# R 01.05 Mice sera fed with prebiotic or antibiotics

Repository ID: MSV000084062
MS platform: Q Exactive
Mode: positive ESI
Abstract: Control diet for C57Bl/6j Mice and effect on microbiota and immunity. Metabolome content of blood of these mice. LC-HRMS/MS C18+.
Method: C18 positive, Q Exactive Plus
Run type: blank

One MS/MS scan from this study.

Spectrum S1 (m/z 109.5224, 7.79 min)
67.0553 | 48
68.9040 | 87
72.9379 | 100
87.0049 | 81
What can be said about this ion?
Likely inorganic or metal-containing ion. Estimated probability 0.80.
